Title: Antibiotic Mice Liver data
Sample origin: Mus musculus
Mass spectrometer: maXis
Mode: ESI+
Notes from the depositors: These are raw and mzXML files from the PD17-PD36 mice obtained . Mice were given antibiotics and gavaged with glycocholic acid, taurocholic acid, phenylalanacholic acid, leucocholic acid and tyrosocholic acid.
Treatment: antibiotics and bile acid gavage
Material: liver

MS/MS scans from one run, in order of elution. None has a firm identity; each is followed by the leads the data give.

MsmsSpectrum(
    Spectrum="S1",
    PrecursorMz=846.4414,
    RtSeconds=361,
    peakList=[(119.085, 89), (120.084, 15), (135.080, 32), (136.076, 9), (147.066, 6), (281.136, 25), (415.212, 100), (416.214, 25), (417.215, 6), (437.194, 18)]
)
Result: Tentative composition C48H64NO12+. Another ion of the same compound would help confirm this. (p = 0.73)

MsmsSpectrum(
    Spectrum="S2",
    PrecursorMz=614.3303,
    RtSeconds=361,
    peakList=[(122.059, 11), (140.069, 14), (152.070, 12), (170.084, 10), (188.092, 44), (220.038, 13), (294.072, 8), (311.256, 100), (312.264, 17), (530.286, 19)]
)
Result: Peaks explained: 530.286 C26H45NO8P+, 311.256 C19H35O3+, 188.092 C8H14NO4+. Tentative composition C27H53NO12P+. (p = 0.59).
Structure candidates for C27H52NO12P [M+H]+, most likely first: CCCCCCC=CCCCCCCCC(=O)OCC(O)COP(=O)(O)OCCNCC1(O)OCC(O)C(O)C1O (in silico), p=0.09; CCCCCCC=CCCCCCCCC(=O)OC(CO)COP(=O)(O)OCCNCC1(O)OCC(O)C(O)C1O (in silico), p=0.04; not listed, p=0.87

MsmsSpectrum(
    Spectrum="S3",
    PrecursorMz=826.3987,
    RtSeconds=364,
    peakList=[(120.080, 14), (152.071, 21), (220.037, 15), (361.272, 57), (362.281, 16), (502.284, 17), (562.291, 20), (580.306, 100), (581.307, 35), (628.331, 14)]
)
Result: Fragments with one fitting formula: 120.080 C8H10N+.

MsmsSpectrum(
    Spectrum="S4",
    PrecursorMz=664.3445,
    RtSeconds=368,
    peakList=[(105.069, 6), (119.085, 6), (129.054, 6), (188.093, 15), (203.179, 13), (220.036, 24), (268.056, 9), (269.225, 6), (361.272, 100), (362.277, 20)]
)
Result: Main product ions: 361.272 C23H37O3+, 269.225 C20H29+, 220.036 C7H11NO5P+, 203.179 C15H23+, 129.054 C6H9O3+, 119.085 C9H11+. C31H55NO12P+; most likely C31H54NO12P as [M+H]+. No structure assigned. (p = 0.80).
Structure candidates for C31H54NO12P [M+H]+, most likely first: CCCCCC=CCC=CCC=CCC=CCCCC(=O)OC(CO)COP(=O)(O)OCCNCC1(O)OCC(O)C(O)C1O (in silico), p=0.15; CCCCCC=CCC=CCC=CCC=CCCCC(=O)OCC(O)COP(=O)(O)OCCNCC1(O)OCC(O)C(O)C1O (in silico), p=0.05; not listed, p=0.80

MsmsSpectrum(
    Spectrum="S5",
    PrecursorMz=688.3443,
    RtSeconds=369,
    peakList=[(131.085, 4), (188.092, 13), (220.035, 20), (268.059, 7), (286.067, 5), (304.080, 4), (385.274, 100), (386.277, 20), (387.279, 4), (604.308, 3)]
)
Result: Fragment formulas: 385.274 C25H37O3+, 220.035 C7H11NO5P+. Tentative composition C33H55NO12P+. (p = 0.66).
Structure candidates for C33H54NO12P [M+H]+, most likely first: CCC=CCC=CCC=CCC=CCC=CCC=CCCC(=O)OC(CO)COP(=O)(O)OCCNCC1(O)OCC(O)C(O)C1O, p=0.33; CCC=CCC=CCC=CCC=CCC=CCC=CCCC(=O)OCC(O)COP(=O)(O)OCCNCC1(O)OCC(O)C(O)C1O, p=0.14; not listed, p=0.53

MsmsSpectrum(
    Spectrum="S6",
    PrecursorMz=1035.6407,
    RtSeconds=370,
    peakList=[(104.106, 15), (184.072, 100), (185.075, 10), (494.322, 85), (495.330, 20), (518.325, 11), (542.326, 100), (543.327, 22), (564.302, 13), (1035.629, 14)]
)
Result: A weak lead: LPC 18:3, C26H48NO7P, [2M+H]+. Another ion of the same compound would help confirm this. (p = 0.63)

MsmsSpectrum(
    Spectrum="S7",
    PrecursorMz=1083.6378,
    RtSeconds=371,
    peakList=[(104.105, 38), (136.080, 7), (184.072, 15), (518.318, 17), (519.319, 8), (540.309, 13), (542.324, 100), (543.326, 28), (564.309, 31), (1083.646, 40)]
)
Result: Tentative composition C56H97N2O14P2+. Some main peaks are unassigned, so the spectrum may be mixed.

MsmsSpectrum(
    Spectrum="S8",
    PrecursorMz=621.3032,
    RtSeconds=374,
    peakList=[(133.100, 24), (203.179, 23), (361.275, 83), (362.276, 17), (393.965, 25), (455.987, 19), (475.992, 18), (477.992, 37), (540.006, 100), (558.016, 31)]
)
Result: Assigned ions: 203.179 C15H23+, 133.100 C10H13+. Composition C29H50O12P+; not identified further. Some main peaks are unassigned, so the spectrum may be mixed.

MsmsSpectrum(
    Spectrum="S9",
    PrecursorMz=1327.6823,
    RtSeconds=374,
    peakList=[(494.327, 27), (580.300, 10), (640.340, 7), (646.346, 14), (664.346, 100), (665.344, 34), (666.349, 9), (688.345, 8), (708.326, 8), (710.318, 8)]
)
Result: Tentative composition C62H109N2O24P2+. Another ion of the same compound would help confirm this. Some main peaks are unassigned, so the spectrum may be mixed.

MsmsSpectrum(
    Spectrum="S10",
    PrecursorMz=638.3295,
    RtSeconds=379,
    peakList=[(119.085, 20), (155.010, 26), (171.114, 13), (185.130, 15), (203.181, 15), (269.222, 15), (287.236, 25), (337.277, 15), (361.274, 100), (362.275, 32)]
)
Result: Tentative composition C29H53NO12P+. This spectrum alone may not be enough to confirm it. (p = 0.56)

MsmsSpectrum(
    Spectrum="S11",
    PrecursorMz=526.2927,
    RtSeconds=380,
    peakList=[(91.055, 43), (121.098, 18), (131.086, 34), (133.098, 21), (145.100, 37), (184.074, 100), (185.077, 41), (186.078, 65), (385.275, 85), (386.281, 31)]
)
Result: Composition C27H45NO7P+; not identified further. A better scan would help confirm this.

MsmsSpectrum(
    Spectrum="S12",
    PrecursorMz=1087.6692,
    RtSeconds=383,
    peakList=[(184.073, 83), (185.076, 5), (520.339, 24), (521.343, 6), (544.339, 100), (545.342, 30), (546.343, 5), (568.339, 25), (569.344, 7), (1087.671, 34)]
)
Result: Composition C56H101N2O14P2+; not identified further. Some main peaks are unassigned, so the spectrum may be mixed.

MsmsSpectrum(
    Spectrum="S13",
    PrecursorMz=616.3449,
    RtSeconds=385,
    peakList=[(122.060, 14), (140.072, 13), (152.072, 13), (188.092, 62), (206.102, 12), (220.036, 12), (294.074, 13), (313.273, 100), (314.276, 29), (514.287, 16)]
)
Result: Fragments: 313.273 C19H37O3+, 220.036 C7H11NO5P+, 122.060 C7H8NO+. C27H55NO12P+; most likely C27H54NO12P as [M+H]+. No structure assigned. Class: Glycerophospholipids. (p = 0.89).
Structure candidates for C27H54NO12P [M+H]+, most likely first: CCCCCCCCCCCCCCCC(=O)OCC(O)COP(=O)(O)OCCNCC1(O)OCC(O)C(O)C1O, p=0.41; CCCCCCCCCCCCCCCC(=O)OC(CO)COP(=O)(O)OCCNCC1(O)OCC(O)C(O)C1O, p=0.13; not listed, p=0.46

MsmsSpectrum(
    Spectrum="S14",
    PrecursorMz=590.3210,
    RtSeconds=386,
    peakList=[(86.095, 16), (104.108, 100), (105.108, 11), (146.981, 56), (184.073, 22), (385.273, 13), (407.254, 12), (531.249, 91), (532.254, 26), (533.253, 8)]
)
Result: A weak lead: LPC 22:6, C30H50NO7P, [M+Na]+. (p = 0.60)

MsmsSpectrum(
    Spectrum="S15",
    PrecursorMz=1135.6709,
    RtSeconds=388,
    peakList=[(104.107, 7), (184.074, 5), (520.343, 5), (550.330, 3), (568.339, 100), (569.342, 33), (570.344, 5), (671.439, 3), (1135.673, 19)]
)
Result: Fragments: 184.074 C5H15NO4P+, 104.107 C5H14NO+. Composition C60H101N2O14P2+; not identified further. Some main peaks are unassigned, so the spectrum may be mixed.

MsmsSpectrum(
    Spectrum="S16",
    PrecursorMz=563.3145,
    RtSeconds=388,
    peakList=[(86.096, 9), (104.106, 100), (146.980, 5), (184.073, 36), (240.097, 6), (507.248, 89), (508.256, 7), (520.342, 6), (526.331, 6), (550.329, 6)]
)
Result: Fragments with one fitting formula: 104.106 C5H14NO+, 86.096 C5H12N+. Possible markers: 104.106 (choline).

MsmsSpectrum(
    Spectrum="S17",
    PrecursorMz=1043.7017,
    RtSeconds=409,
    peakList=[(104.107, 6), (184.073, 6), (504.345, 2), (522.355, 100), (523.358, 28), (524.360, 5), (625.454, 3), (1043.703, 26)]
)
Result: Assigned ions: 184.073 C5H15NO4P+, 104.107 C5H14NO+. Composition C52H105N2O14P2+; not identified further. Some main peaks are unassigned, so the spectrum may be mixed.

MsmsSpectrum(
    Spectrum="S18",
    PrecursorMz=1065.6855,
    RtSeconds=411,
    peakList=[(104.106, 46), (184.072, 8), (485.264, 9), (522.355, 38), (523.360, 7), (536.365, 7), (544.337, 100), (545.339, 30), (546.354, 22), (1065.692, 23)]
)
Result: Composition C52H104N2NaO14P2+; not identified further. Some main peaks are unassigned, so the spectrum may be mixed.

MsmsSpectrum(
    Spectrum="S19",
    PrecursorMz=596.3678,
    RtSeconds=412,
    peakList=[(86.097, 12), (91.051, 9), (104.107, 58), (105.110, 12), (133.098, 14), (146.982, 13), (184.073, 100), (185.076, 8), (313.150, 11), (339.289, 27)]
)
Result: Fragments: 339.289 C21H39O3+, 184.073 C5H15NO4P+, 104.107 C5H14NO+, 86.097 C5H12N+. A weak lead: LPC 24:6, C32H54NO7P, [M+H]+. (p = 0.55)

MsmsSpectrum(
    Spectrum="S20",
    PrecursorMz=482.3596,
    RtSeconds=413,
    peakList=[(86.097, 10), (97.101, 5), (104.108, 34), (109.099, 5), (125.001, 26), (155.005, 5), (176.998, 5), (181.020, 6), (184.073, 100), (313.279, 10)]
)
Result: Probably LPC O-16:0, C24H52NO6P, as [M+H]+. A better scan would help confirm this. (p = 0.85)

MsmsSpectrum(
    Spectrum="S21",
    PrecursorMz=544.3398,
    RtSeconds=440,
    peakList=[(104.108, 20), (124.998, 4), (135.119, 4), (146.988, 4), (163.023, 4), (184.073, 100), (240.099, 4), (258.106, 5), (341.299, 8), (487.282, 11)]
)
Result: Assigned ions: 487.282 C25H44O7P+, 184.073 C5H15NO4P+. Probably LPC 20:4, C28H50NO7P, as [M+H]+. (p = 0.86)

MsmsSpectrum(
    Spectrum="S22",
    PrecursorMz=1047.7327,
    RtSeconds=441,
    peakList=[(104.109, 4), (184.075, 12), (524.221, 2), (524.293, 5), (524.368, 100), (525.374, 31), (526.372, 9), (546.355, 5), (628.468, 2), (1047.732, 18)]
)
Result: Composition C52H109N2O14P2+; not identified further. Some main peaks are unassigned, so the spectrum may be mixed.

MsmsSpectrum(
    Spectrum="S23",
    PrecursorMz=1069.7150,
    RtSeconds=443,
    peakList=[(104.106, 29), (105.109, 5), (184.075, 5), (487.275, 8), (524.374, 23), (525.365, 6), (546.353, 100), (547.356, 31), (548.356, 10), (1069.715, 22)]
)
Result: Peaks explained: 184.075 C12H10NO+, 104.106 C5H14NO+. Composition C52H108N2NaO14P2+; not identified further. Some main peaks are unassigned, so the spectrum may be mixed.

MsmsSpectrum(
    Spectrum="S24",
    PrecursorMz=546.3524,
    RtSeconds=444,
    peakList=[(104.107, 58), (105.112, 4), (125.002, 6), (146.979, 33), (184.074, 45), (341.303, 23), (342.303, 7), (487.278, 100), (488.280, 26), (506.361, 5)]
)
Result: Assigned ions: 487.278 C23H45NaO7P+, 341.303 C21H41O3+, 104.107 C5H14NO+. A weak lead: LPC 18:0, C26H54NO7P, [M+Na]+. (p = 0.53)

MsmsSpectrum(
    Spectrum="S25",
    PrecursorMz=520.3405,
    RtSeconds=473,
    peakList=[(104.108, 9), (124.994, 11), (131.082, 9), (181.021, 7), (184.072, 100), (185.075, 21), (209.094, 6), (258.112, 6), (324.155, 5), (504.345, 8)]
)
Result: Main product ions: 324.155 C13H27NO6P+, 258.112 C15H16NO3+, 209.094 C8H18O4P+, 184.072 C5H15NO4P+. C26H51NO7P+; most likely C26H50NO7P as [M+H]+. No structure assigned. Class: Glycerophospholipids. (p = 0.93)

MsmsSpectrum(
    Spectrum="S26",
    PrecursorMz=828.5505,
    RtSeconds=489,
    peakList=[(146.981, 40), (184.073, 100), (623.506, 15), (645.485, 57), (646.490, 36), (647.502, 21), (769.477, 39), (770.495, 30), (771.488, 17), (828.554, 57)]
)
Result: Assigned ions: 771.488 C43H73NaO8P+, 769.477 C43H71NaO8P+, 646.490 C37H70NNaO4P+, 146.981 C2H5NaO4P+. Tentative composition C46H80NNaO8P+. Class: Glycerophospholipids. (p = 0.89)

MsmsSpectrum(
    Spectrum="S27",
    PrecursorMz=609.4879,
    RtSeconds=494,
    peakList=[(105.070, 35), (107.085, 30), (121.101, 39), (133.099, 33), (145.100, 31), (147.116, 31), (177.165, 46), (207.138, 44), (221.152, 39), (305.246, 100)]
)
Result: Fragment formulas: 305.246 C20H33O2+, 221.152 C14H21O2+. Tentative composition C40H65O4+. (p = 0.56)

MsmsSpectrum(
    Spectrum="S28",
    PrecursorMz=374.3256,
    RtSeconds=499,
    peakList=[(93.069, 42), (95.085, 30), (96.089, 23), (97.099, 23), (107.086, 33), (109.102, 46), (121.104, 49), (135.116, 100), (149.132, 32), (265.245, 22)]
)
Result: Main product ions: 149.132 C11H17+, 135.116 C10H15+, 93.069 C7H9+. Probably MG 18:1, C21H40O4, as [M+NH4]+.

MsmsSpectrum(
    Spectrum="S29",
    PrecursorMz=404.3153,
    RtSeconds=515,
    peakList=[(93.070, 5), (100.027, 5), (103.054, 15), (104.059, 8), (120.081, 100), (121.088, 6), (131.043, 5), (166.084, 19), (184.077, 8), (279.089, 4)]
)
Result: Main product ions: 120.081 C8H10N+, 103.054 C8H7+, 93.070 C7H9+. Likely Phe-C16:0, CCCCCCCCCCCCCCCC(=O)NC(Cc1ccccc1)C(=O)O or a close isomer (C25H41NO3, [M+H]+). Class: Carboxylic acids and derivatives. (p = 0.80).
Structure candidates for C25H41NO3 [M+H]+, most likely first: Phe-C16:0, CCCCCCCCCCCCCCCC(=O)NC(Cc1ccccc1)C(=O)O, p=0.80; not listed, p=0.20

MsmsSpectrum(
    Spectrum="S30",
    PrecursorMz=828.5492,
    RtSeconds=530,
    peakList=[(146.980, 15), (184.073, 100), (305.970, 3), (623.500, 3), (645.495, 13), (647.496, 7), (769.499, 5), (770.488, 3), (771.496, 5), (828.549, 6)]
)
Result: Fragments: 647.496 C34H73NaO7P+, 645.495 C38H71NaO4P+, 146.980 C2H5NaO4P+. Tentative composition C46H80NNaO8P+. Class: Glycerophospholipids. (p = 0.85)

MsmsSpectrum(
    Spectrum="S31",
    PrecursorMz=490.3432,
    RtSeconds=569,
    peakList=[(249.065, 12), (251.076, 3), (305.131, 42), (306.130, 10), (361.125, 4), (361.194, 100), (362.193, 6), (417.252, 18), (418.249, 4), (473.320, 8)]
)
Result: Composition C29H49NO3P+; not identified further. Another ion of the same compound would help confirm this.

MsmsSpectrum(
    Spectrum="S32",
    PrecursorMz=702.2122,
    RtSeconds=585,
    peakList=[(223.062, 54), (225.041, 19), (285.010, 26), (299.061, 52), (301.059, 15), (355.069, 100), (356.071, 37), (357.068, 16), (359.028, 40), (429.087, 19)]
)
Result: Likely siloxane background ion. (p = 0.95)

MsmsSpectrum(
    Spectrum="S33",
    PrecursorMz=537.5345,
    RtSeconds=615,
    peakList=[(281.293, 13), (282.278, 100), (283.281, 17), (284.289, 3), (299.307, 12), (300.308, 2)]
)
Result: Assigned ions: 282.278 C18H36NO+, 281.293 C18H37N2+. [M+H]+ of C34H68N2O2; a weak lead is N-[2-(hexadecanoylamino)ethyl]hexadecanamide, CCCCCCCCCCCCCCCC(=O)NCCNC(=O)CCCCCCCCCCCCCCC or something close to it. Class: Fatty Acyls. (p = 0.68).
Structure candidates for C34H68N2O2 [M+H]+, most likely first: N-[2-(hexadecanoylamino)ethyl]hexadecanamide, CCCCCCCCCCCCCCCC(=O)NCCNC(=O)CCCCCCCCCCCCCCC, p=0.68; not listed, p=0.32

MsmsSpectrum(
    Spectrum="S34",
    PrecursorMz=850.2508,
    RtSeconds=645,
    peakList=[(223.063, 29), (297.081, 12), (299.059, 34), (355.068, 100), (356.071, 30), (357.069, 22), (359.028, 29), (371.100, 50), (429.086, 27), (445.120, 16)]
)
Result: Likely siloxane background ion. (p = 0.95)
